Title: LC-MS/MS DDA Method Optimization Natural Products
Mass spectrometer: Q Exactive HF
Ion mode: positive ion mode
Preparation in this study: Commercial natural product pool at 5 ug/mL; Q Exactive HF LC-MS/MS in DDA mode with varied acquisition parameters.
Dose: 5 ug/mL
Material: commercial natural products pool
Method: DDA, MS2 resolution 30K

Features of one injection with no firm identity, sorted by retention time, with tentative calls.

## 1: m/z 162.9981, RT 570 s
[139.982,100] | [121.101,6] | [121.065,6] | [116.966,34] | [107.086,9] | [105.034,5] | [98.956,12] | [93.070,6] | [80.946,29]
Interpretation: Reads as inorganic or metal-containing ion.

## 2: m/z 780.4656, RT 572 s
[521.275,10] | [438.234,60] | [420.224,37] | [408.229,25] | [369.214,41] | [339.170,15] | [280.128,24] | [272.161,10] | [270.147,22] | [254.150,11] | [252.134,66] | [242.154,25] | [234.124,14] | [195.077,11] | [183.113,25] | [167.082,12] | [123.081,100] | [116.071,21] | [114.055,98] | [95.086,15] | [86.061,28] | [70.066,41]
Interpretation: Fragments with one fitting formula: 167.082 C8H11N2O2+, 123.081 C8H11O+, 116.071 C5H10NO2+, 114.055 C5H8NO2+, 95.086 C7H11+, 86.061 C4H8NO+, 70.066 C4H8N+. Commonly read as 70.066 (proline immonium), though other structures fit. No confident formula. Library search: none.

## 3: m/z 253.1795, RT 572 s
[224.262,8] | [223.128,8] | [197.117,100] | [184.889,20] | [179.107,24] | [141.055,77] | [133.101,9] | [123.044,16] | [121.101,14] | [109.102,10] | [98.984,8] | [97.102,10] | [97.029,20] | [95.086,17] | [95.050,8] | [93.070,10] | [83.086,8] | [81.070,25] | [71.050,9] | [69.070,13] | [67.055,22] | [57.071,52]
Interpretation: C15H25O3+; most likely C15H24O3 as [M+H]+. No structure assigned.
Possible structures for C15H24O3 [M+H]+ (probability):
  0.09 5,7-ditert-butyl-8-oxabicyclo[3.2.1]octane-3,6-dione, CC(C)(C)C1C(=O)C2(C(C)(C)C)CC(=O)CC1O2
  0.04 CC(C)(C)CC(=O)C=CC=CC(=O)OC(C)(C)C (in silico)
  0.87 other
Fragment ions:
  57.071 C4H9+
  67.055 C5H7+
  69.070 C5H9+
  71.050 C4H7O+
  81.070 C6H9+
  83.086 C6H11+
  93.070 C7H9+
  95.050 C6H7O+
  95.086 C7H11+
  97.029 C5H5O2+
  97.102 C7H13+
  109.102 C8H13+
  121.101 C9H13+
  123.044 C7H7O2+
  133.101 C10H13+
  141.055 C7H9O3+
  179.107 C11H15O2+ (loss of C4H10O)
  197.117 C11H17O3+ (loss of C4H8)

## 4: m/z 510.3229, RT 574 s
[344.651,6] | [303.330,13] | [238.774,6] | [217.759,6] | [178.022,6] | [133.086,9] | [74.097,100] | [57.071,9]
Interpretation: Fragments with one fitting formula: 133.086 C6H13O3+, 74.097 C4H12N+, 57.071 C4H9+. No confident formula. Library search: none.

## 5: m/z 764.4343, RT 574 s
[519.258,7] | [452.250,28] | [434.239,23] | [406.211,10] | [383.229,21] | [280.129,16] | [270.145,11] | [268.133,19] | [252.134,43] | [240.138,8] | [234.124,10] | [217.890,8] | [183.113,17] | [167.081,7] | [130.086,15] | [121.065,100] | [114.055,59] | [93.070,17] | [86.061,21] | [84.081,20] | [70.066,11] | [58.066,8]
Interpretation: Best ion formula, uncertain: C40H58N7O8+.
Fragment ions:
  58.066 C3H8N+
  70.066 C4H8N+
  84.081 C5H10N+
  86.061 C4H8NO+
  93.070 C7H9+
  114.055 C5H8NO2+
  121.065 C8H9O+
  130.086 C6H12NO2+
  167.081 C8H11N2O2+
  183.113 C9H15N2O2+
  234.124 C12H16N3O2+
  240.138 C16H18NO+
  252.134 C12H18N3O3+
  268.133 C17H18NO2+
  270.145 C12H20N3O4+
  280.129 C13H18N3O4+
  383.229 C18H31N4O5+
  434.239 C21H32N5O5+
  452.250 C21H34N5O6+

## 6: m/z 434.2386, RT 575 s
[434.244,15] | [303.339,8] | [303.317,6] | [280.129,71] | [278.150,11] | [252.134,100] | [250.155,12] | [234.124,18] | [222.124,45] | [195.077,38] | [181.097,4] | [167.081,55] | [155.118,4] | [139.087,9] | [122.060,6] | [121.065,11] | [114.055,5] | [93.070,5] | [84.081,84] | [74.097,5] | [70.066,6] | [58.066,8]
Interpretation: Best ion formula, uncertain: C21H32N5O5+. This ion alone may not settle the call.
Fragment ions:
  58.066 C3H8N+
  70.066 C4H8N+
  74.097 C4H12N+
  84.081 C5H10N+
  93.070 C7H9+
  114.055 C5H8NO2+
  121.065 C8H9O+
  122.060 C7H8NO+
  139.087 C7H11N2O+
  155.118 C8H15N2O+
  167.081 C8H11N2O2+
  181.097 C9H13N2O2+
  195.077 C9H11N2O3+
  222.124 C11H16N3O2+
  234.124 C12H16N3O2+
  250.155 C13H20N3O2+
  252.134 C12H18N3O3+
  278.150 C14H20N3O3+
  280.129 C13H18N3O4+
  434.244 C21H32N5O5+ precursor

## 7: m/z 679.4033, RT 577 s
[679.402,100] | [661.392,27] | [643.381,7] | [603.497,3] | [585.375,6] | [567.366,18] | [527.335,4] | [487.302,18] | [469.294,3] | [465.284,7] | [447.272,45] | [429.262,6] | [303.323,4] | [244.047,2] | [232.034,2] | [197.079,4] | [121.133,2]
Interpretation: [M+Na]+ of C35H60O11; a weak lead is Monensin B, COC(C(C)C(=O)O)C(C)C1OC2(CCC(C)(C3CCC(C)(C4OC(C5OC(O)(CO)C(C)CC5C)CC4C)O3)O2)CC(O)C1C or something close to it. Class: Fatty Acyls.
Possible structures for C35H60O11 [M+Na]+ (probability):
  0.25 Monensin B, COC(C(C)C(=O)O)C(C)C1OC2(CCC(C)(C3CCC(C)(C4OC(C5OC(O)(CO)C(C)CC5C)CC4C)O3)O2)CC(O)C1C
  0.75 other
Fragment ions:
  197.079 C8H14NaO4+
  429.262 C24H38NaO5+
  447.272 C24H40NaO6+
  465.284 C24H42NaO7+
  469.294 C27H42NaO5+
  527.335 C30H48NaO6+
  585.375 C33H54NaO7+ (loss of C2H6O4)
  661.392 C35H58NaO10+ (loss of H2O)
  679.402 C35H60NaO11+ precursor

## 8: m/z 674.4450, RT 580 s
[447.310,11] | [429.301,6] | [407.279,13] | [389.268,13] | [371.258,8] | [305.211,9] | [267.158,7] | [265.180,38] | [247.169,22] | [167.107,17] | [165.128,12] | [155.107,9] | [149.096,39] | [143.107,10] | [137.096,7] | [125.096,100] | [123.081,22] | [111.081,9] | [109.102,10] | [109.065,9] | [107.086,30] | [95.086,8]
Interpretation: [M+NH4]+ of C35H60O11; a weak lead is Monensin B, COC(C(C)C(=O)O)C(C)C1OC2(CCC(C)(C3CCC(C)(C4OC(C5OC(O)(CO)C(C)CC5C)CC4C)O3)O2)CC(O)C1C or something close to it. Class: Fatty Acyls.
Possible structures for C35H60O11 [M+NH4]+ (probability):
  0.24 Monensin B, COC(C(C)C(=O)O)C(C)C1OC2(CCC(C)(C3CCC(C)(C4OC(C5OC(O)(CO)C(C)CC5C)CC4C)O3)O2)CC(O)C1C
  0.05 CCC1(C2OC(C3OC(O)(CO)C(C)CC3C)CC2C)CCC(C2(C)CCC3(CC(O)C(C)C(C(C)C(O)C(C)C(=O)O)O3)O2)O1
  0.71 other
Fragment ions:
  95.086 C7H11+
  107.086 C8H11+
  109.065 C7H9O+
  109.102 C8H13+
  111.081 C7H11O+
  123.081 C8H11O+
  125.096 C8H13O+
  137.096 C9H13O+
  143.107 C8H15O2+
  149.096 C10H13O+
  155.107 C9H15O2+
  165.128 C11H17O+
  167.107 C10H15O2+
  247.169 C16H23O2+
  265.180 C16H25O3+
  305.211 C19H29O3+
  407.279 C24H39O5+

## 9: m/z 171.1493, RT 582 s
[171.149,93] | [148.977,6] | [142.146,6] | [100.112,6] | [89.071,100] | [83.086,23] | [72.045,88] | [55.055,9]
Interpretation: C9H19N2O+; most likely C9H18N2O as [M+H]+. No structure assigned.
Possible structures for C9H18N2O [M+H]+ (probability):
  0.15 3-Cyclohexyl-1,1-dimethylurea, CN(C)C(=O)NC1CCCCC1
  0.85 other
Fragment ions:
  55.055 C4H7+
  72.045 C3H6NO+ (loss of C6H13N)
  83.086 C6H11+ (loss of C3H8N2O)
  89.071 C3H9N2O+ (loss of C6H10)
  100.112 C6H14N+ (loss of C3H5NO)
  171.149 C9H19N2O+ precursor

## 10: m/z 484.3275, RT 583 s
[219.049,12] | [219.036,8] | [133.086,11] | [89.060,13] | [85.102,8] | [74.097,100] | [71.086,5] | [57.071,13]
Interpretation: Fragments with one fitting formula: 133.086 C6H13O3+, 89.060 C4H9O2+, 85.102 C6H13+, 74.097 C4H12N+, 71.086 C5H11+, 57.071 C4H9+. No confident formula. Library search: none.

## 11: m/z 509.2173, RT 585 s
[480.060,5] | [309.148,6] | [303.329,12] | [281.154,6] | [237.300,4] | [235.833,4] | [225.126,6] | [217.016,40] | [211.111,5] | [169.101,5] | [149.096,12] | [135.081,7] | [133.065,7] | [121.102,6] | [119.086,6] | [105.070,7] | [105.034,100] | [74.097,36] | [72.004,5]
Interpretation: Ion formula C29H33O8+; adduct and structure open. This scan alone may not settle the call.
Fragment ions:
  105.034 C7H5O+
  105.070 C8H9+
  119.086 C9H11+
  121.102 C9H13+
  133.065 C9H9O+
  135.081 C9H11O+
  149.096 C10H13O+
  169.101 C13H13+
  211.111 C15H15O+
  281.154 C19H21O2+
  309.148 C20H21O3+

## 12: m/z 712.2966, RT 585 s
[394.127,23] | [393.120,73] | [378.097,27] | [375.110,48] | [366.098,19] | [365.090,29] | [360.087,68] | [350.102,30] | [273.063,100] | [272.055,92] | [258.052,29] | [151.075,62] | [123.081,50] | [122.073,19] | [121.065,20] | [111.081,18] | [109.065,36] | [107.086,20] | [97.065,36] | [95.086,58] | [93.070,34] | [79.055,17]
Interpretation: [M+H]+ of C37H45NO13; a weak lead is Rifamycin R, COC1C=COC2(C)Oc3c(C)c(O)c4c(c3C2=O)C(=O)C=C(NC(=O)C(CO)=CC=CC(C)C(O)C(C)C(O)C(C)C(OC(C)=O)C1C)C4=O or something close to it.
Fragment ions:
  79.055 C6H7+
  93.070 C7H9+
  95.086 C7H11+
  97.065 C6H9O+
  107.086 C8H11+
  109.065 C7H9O+
  111.081 C7H11O+
  121.065 C8H9O+
  122.073 C8H10O+•
  123.081 C8H11O+
  151.075 C9H11O2+
  258.052 C14H10O5+•
  272.055 C14H10NO5+
  273.063 C14H11NO5+•
  350.102 C20H16NO5+
  360.087 C21H14NO5+
  365.090 C20H15NO6+•
  366.098 C20H16NO6+
  375.110 C22H17NO5+•
  378.097 C21H16NO6+
  393.120 C22H19NO6+•
  394.127 C19H22O9+•

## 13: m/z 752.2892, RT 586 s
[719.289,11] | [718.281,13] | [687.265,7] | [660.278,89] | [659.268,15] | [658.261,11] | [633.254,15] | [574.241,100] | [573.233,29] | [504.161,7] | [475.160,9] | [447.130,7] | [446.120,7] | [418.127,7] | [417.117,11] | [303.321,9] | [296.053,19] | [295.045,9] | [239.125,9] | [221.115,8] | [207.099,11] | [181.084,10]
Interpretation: C37H47NNaO14+; most likely C37H47NO14 as [M+Na]+. No structure assigned.
Fragment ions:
  181.084 C8H14NaO3+
  207.099 C10H16NaO3+
  221.115 C11H18NaO3+
  239.125 C11H20NaO4+
  295.045 C13H11O8+
  296.053 C14H11NNaO5+
  418.127 C22H21NNaO6+
  447.130 C22H23O10+
  475.160 C24H27O10+
  574.241 C31H37NNaO8+
  658.261 C35H41NNaO10+ (loss of C2H6O4)
  659.268 C32H44NaO13+ (loss of C5H3NO)
  660.278 C35H43NNaO10+ (loss of C2H4O4)

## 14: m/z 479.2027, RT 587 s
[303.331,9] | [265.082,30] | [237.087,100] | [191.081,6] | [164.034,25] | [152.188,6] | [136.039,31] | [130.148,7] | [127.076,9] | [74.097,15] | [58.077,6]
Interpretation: [M+H]+ of C23H30N2O9; a weak lead is Antimycin A6a, CCC1C(=O)OC(C)C(NC(=O)c2cccc(NC=O)c2O)C(=O)OC(C)C1OC(=O)C(C)C or something close to it. Class: Benzene and substituted derivatives.
Possible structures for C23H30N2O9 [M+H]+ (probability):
  0.18 Antimycin A6a, CCC1C(=O)OC(C)C(NC(=O)c2cccc(NC=O)c2O)C(=O)OC(C)C1OC(=O)C(C)C
  0.10 CCCC(=O)OC1C(C)OC(=O)C(NC(=O)c2cccc(NC=O)c2O)C(C)OC(=O)C1CC
  0.04 CC(C)CC(=O)OC1C(C)OC(=O)C(NC(=O)c2cccc(NC=O)c2O)C(C)OC(=O)C1C
  0.04 CCC1C(=O)OC(C)C(NC(=O)c2cccc(NC=O)c2O)C(=O)OC(C)C1CCCC(=O)O
  0.03 CCCCC1C(=O)OC(C)C(NC(=O)c2cccc(NC=O)c2O)C(=O)OC(C)C1OC(C)=O
  0.61 other
Fragment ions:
  74.097 C4H12N+
  127.076 C7H11O2+
  136.039 C7H6NO2+
  164.034 C8H6NO3+
  191.081 C10H11N2O2+
  237.087 C11H13N2O4+
  265.082 C12H13N2O5+

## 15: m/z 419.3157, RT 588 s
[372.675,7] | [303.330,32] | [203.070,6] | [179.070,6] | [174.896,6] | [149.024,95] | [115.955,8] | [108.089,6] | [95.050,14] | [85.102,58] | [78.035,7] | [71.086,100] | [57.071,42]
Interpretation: C26H43O4+; most likely C26H42O4 as [M+H]+. No structure assigned. Class: Benzene and substituted derivatives.
Possible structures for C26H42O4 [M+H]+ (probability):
  0.30 Diisononyl phthalate, CC(C)CCCCCCOC(=O)c1ccccc1C(=O)OCCCCCCC(C)C
  0.05 Bis(3,5,5-trimethylhexyl) phthalate, CC(CCOC(=O)c1ccccc1C(=O)OCCC(C)CC(C)(C)C)CC(C)(C)C
  0.03 bis(2,4-dimethylheptyl) benzene-1,2-dicarboxylate, CCCC(C)CC(C)COC(=O)c1ccccc1C(=O)OCC(C)CC(C)CCC
  0.62 other
Fragment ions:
  57.071 C4H9+
  71.086 C5H11+
  85.102 C6H13+
  95.050 C6H7O+
  149.024 C8H5O3+
  179.070 C10H11O3+
  203.070 C12H11O3+

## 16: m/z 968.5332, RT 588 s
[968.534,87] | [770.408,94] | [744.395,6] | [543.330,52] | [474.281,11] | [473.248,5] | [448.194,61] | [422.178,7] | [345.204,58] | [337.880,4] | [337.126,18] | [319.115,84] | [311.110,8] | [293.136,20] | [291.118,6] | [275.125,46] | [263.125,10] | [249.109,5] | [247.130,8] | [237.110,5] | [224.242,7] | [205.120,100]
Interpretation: Likely COC(CC1CCC(C)C(O)(C(=O)C(=O)N2CCCCC2C(=O)OC(CC(=O)C(C)C=C(C)C(O)C(OC)C(=O)C(C)CC(C)C=CC=O)C(C)CC2CCC(O)C(OC)C2)O1)C(C)=CC=O (C51H79NO15, [M+Na]+). Class: Carboxylic acids and derivatives.
Possible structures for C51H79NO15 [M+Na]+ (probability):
  0.70 COC(CC1CCC(C)C(O)(C(=O)C(=O)N2CCCCC2C(=O)OC(CC(=O)C(C)C=C(C)C(O)C(OC)C(=O)C(C)CC(C)C=CC=O)C(C)CC2CCC(O)C(OC)C2)O1)C(C)=CC=O
  0.30 other
Fragment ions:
  205.120 C11H18NaO2+
  237.110 C11H18NaO4+
  247.130 C13H20NaO3+
  249.109 C12H18NaO4+
  263.125 C13H20NaO4+
  275.125 C14H20NaO4+
  293.136 C14H22NaO5+
  311.110 C13H20NaO7+
  319.115 C15H20NaO6+
  337.126 C15H22NaO7+
  345.204 C19H30NaO4+
  422.178 C19H29NNaO8+
  448.194 C21H31NNaO8+
  473.248 C34H33O2+
  474.281 C34H36NO+
  543.330 C30H48NaO7+
  770.408 C40H61NNaO12+
  968.534 C51H79NNaO15+ precursor

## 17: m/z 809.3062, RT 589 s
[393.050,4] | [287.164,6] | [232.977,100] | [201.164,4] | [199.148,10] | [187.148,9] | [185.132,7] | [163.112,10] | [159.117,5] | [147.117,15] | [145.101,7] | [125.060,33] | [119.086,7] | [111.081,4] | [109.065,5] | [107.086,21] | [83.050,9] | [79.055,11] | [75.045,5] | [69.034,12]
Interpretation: [M+H]+ of C41H54Cl2O12; a weak lead is CCc1c(Cl)c(O)c(Cl)c(O)c1C(=O)OC1C(C)OC(OCC2=CC=CCC(O)C(C)=CC(CC)C=C(C)C=C(C)C3CC(OC2=O)C(C)O3)C(OC)C1O or something close to it.
Possible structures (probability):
  0.30 CCc1c(Cl)c(O)c(Cl)c(O)c1C(=O)OC1C(C)OC(OCC2=CC=CCC(O)C(C)=CC(CC)C(O)C(C)=CC(C)=CCC(C(C)O)OC2=O)C(OC)C1O as [M+H-H2O]+
  0.10 CCc1c(Cl)c(O)c(Cl)c(O)c1C(=O)OC1C(C)OC(OCC2=CC=CCC(O)C(C)=CC(CC)C=C(C)C=C(C)C3CC(OC2=O)C(C)O3)C(OC)C1O as [M+H]+
  0.60 other
Fragment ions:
  69.034 C4H5O+
  75.045 C3H7O2+
  79.055 C6H7+
  83.050 C5H7O+
  107.086 C8H11+
  109.065 C7H9O+
  111.081 C7H11O+
  119.086 C9H11+
  125.060 C7H9O2+
  145.101 C11H13+
  147.117 C11H15+
  159.117 C12H15+
  163.112 C11H15O+
  185.132 C14H17+
  187.148 C14H19+
  199.148 C15H19+
  201.164 C15H21+
  232.977 C9H7Cl2O3+
  287.164 C18H23O3+
  393.050 C16H19Cl2O7+

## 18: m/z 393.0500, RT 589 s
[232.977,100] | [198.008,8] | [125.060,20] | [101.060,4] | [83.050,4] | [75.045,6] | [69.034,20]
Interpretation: C16H19Cl2O7+; most likely C16H18Cl2O7 as [M+H]+. No structure assigned.
Possible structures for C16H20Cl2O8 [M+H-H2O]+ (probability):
  0.09 CCc1c(Cl)c(O)c(Cl)c(O)c1C(=O)OC1C(C)OC(O)C(OC)C1O
  0.05 CCc1c(Cl)c(O)c(Cl)c(O)c1C(=O)OC1C(O)C(C)OC(O)C1OC
  0.86 other
Fragment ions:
  69.034 C4H5O+
  75.045 C3H7O2+
  83.050 C5H7O+
  101.060 C5H9O2+
  125.060 C7H9O2+
  232.977 C9H7Cl2O3+

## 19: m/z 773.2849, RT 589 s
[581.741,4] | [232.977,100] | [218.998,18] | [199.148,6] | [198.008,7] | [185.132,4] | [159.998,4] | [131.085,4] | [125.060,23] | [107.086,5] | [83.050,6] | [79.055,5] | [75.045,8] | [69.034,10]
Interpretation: Fragments with one fitting formula: 125.060 C7H9O2+, 107.086 C8H11+, 83.050 C5H7O+, 75.045 C3H7O2+, 69.034 C4H5O+. No confident formula. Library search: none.

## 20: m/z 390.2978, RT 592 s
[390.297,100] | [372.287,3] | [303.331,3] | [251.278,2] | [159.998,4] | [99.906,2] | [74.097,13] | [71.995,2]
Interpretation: Neutral losses: H2O to 372.287. Fragments with one fitting formula: 74.097 C4H12N+. Formula candidates: C22H41NNaO3+, score 0.12. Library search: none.

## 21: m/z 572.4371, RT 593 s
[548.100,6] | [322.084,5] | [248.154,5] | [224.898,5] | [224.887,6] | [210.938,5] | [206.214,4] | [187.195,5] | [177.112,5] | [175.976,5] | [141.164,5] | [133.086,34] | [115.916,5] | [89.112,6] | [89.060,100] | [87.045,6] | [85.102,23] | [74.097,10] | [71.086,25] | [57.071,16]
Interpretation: [M+NH4]+ of C28H58O10; a weak lead is CCCCCCCCCCOCCOCCOCCOCCOCCOCCOCCOCCOCCO or something close to it. Class: Organooxygen compounds.
Possible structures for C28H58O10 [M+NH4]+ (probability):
  0.50 CCCCCCCCCCOCCOCCOCCOCCOCCOCCOCCOCCOCCO
  0.04 CC(C)CCCCCCCOCCOCCOCCOCCOCCOCCOCCOCCOCCO
  0.46 other
Fragment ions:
  57.071 C4H9+
  71.086 C5H11+
  85.102 C6H13+
  87.045 C4H7O2+
  89.060 C4H9O2+
  133.086 C6H13O3+
  141.164 C10H21+
  177.112 C8H17O4+

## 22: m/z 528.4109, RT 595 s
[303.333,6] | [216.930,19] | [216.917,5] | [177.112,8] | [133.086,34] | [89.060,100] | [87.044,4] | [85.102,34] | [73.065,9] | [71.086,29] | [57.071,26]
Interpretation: [M+NH4]+ of C26H54O9; a weak lead is CCCCCCCCCCOCCOCCOCCOCCOCCOCCOCCOCCO or something close to it. Class: Organooxygen compounds.
Possible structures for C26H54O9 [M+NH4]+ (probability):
  0.70 CCCCCCCCCCOCCOCCOCCOCCOCCOCCOCCOCCO
  0.30 other
Fragment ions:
  57.071 C4H9+
  71.086 C5H11+
  73.065 C4H9O+
  85.102 C6H13+
  87.044 C4H7O2+
  89.060 C4H9O2+
  133.086 C6H13O3+
  177.112 C8H17O4+
